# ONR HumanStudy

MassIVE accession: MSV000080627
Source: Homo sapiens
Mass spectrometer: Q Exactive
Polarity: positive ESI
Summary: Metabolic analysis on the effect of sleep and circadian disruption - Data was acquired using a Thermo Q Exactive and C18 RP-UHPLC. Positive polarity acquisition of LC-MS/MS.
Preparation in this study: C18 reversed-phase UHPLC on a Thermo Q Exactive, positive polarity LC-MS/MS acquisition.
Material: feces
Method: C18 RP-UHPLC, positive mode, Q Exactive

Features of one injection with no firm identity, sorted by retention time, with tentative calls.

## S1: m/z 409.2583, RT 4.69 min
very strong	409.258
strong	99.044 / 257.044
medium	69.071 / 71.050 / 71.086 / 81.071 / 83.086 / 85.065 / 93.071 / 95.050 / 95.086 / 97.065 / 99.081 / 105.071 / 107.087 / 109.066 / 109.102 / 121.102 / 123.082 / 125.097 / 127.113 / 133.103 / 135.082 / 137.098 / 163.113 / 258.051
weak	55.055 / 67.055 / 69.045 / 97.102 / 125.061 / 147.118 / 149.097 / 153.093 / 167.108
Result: Best ion formula, uncertain: C21H38NaO6+. This ion alone may not settle the call.
Peaks:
  55.055 C4H7+
  67.055 C5H7+
  69.071 C5H9+
  71.050 C4H7O+
  71.086 C5H11+
  81.071 C6H9+
  83.086 C6H11+
  85.065 C5H9O+
  93.071 C7H9+
  95.050 C6H7O+
  95.086 C7H11+
  97.065 C6H9O+
  97.102 C7H13+
  99.044 C5H7O2+
  99.081 C6H11O+
  105.071 C8H9+
  107.087 C8H11+
  109.066 C7H9O+
  109.102 C8H13+
  121.102 C9H13+
  123.082 C8H11O+
  125.061 C7H9O2+
  127.113 C8H15O+
  133.103 C10H13+
  137.098 C9H13O+
  149.097 C10H13O+
  163.113 C11H15O+
  167.108 C10H15O2+
  409.258 precursor

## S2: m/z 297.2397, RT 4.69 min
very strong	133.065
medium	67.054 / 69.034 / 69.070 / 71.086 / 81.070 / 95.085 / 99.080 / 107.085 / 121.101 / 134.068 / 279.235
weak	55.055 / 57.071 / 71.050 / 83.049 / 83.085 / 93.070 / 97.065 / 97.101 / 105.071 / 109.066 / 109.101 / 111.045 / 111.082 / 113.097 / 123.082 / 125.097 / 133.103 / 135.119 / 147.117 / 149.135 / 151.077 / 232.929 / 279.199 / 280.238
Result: Best ion formula, uncertain: C18H33O3+.
Peaks:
  67.054 C5H7+
  69.034 C4H5O+
  69.070 C5H9+
  71.086 C5H11+
  81.070 C6H9+
  83.085 C6H11+
  93.070 C7H9+
  95.085 C7H11+
  97.101 C7H13+
  99.080 C6H11O+ (C12H22O2 lost)
  107.085 C8H11+ (C10H22O3 lost)
  109.101 C8H13+ (C10H20O3 lost)
  121.101 C9H13+ (C9H20O3 lost)
  133.065 C9H9O+ (C9H24O2 lost)
  147.117 C11H15+ (C7H18O3 lost)

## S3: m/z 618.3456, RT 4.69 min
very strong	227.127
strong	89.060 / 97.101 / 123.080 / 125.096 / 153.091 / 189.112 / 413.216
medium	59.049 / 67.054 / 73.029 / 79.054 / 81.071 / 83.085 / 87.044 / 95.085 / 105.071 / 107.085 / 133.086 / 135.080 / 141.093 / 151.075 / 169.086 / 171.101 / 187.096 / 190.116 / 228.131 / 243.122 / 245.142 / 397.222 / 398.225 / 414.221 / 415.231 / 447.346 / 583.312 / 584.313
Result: Best ion formula, uncertain: C30H52NO12+. This ion alone may not settle the call.
Peaks:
  59.049 C3H7O+
  67.054 C5H7+
  73.029 C3H5O2+
  79.054 C6H7+
  81.071 C6H9+
  83.085 C6H11+
  87.044 C4H7O2+
  89.060 C4H9O2+
  95.085 C7H11+
  97.101 C7H13+
  105.071 C8H9+
  107.085 C8H11+
  123.080 C8H11O+
  133.086 C6H13O3+
  135.080 C9H11O+
  151.075 C9H11O2+
  153.091 C9H13O2+
  169.086 C9H13O3+
  171.101 C9H15O3+
  187.096 C9H15O4+
  189.112 C9H17O4+
  227.127 C12H19O4+
  243.122 C12H19O5+
  397.222 C21H33O7+
  413.216 C21H33O8+
  415.231 C21H35O8+
  447.346 C28H47O4+ (C2H5NO8 lost)
  583.312 C30H47O11+ (H2O + NH3 lost)

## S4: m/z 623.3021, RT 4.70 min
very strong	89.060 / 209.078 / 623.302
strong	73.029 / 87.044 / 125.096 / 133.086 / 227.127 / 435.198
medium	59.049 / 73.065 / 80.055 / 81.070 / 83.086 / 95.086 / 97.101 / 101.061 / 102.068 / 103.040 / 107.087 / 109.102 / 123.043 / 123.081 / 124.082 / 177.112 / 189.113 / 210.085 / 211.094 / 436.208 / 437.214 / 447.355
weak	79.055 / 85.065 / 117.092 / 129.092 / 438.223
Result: Likely formula C30H48O12 ([M+Na]+, ion C30H48NaO12+). This ion alone may not settle the call.
Peaks:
  59.049 C3H7O+
  73.029 C3H5O2+
  73.065 C4H9O+
  81.070 C6H9+
  83.086 C6H11+
  87.044 C4H7O2+
  89.060 C4H9O2+
  95.086 C7H11+
  97.101 C7H13+
  101.061 C5H9O2+
  103.040 C4H7O3+
  107.087 C8H11+
  109.102 C8H13+
  123.081 C8H11O+
  133.086 C6H13O3+
  177.112 C8H17O4+
  189.113 C9H17O4+
  209.078 C9H14NaO4+
  211.094 C9H16NaO4+
  623.302 precursor

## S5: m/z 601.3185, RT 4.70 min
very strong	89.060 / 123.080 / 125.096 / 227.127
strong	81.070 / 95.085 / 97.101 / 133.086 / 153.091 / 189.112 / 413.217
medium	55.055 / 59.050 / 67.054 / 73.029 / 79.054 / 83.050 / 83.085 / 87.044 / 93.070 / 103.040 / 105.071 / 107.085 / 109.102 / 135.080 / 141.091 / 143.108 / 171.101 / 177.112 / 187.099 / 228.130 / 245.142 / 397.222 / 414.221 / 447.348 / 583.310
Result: Likely formula C30H48O12 ([M+H]+, ion C30H49O12+). This scan alone may not settle the call.
Peaks:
  55.055 C4H7+
  59.050 C3H7O+
  67.054 C5H7+
  73.029 C3H5O2+
  79.054 C6H7+
  81.070 C6H9+
  83.050 C5H7O+
  83.085 C6H11+
  87.044 C4H7O2+
  89.060 C4H9O2+
  93.070 C7H9+
  95.085 C7H11+
  97.101 C7H13+
  103.040 C4H7O3+
  105.071 C8H9+
  107.085 C8H11+
  109.102 C8H13+
  123.080 C8H11O+
  133.086 C6H13O3+
  135.080 C9H11O+
  141.091 C8H13O2+
  153.091 C9H13O2+
  171.101 C9H15O3+
  177.112 C8H17O4+
  189.112 C9H17O4+
  227.127 C12H19O4+
  397.222 C21H33O7+
  413.217 C21H33O8+ (C9H16O4 lost)
  583.310 C30H47O11+ (H2O lost)

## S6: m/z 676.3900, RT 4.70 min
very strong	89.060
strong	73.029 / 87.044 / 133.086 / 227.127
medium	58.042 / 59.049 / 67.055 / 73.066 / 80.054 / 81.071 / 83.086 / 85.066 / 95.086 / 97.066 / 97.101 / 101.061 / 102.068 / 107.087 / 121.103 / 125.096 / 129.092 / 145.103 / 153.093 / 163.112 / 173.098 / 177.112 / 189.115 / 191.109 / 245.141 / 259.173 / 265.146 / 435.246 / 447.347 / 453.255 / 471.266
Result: Best ion formula, uncertain: C33H58NO13+. This scan alone may not settle the call.
Peaks:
  59.049 C3H7O+
  67.055 C5H7+
  73.029 C3H5O2+
  73.066 C4H9O+
  81.071 C6H9+
  83.086 C6H11+
  85.066 C5H9O+
  87.044 C4H7O2+
  89.060 C4H9O2+
  95.086 C7H11+
  97.066 C6H9O+
  97.101 C7H13+
  101.061 C5H9O2+
  107.087 C8H11+
  121.103 C9H13+
  129.092 C7H13O2+
  133.086 C6H13O3+
  153.093 C9H13O2+
  163.112 C11H15O+
  177.112 C8H17O4+
  227.127 C12H19O4+
  447.347 C28H47O4+

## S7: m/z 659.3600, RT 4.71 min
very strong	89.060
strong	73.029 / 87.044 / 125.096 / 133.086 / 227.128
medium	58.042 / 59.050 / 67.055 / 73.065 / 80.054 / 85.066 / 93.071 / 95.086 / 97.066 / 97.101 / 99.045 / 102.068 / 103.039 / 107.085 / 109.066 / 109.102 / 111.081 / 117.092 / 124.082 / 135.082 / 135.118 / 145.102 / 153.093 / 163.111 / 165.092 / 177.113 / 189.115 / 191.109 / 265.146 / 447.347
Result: Low-mass fragments fit 111.081 C7H11O+, 109.102 C8H13+, 109.066 C7H9O+, 107.085 C8H11+, 103.039 C4H7O3+, 99.045 C5H7O2+, 97.101 C7H13+, 95.086 C7H11+, 93.071 C7H9+, 89.060 C4H9O2+, 87.044 C4H7O2+, 73.029 C3H5O2+, 67.055 C5H7+, 59.050 C3H7O+.

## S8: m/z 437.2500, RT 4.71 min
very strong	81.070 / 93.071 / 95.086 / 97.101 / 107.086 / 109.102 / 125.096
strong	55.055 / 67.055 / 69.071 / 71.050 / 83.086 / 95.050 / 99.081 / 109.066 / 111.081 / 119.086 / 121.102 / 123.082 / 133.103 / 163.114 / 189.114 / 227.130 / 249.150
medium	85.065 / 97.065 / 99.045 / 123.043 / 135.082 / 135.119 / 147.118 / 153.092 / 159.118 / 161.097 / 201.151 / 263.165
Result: Low-mass fragments fit 123.082 C8H11O+, 121.102 C9H13+, 119.086 C9H11+, 111.081 C7H11O+, 109.102 C8H13+, 109.066 C7H9O+, 107.086 C8H11+, 99.081 C6H11O+, 97.101 C7H13+, 95.086 C7H11+, 95.050 C6H7O+, 93.071 C7H9+, 83.086 C6H11+, 81.070 C6H9+, 69.071 C5H9+, 67.055 C5H7+, 55.055 C4H7+.
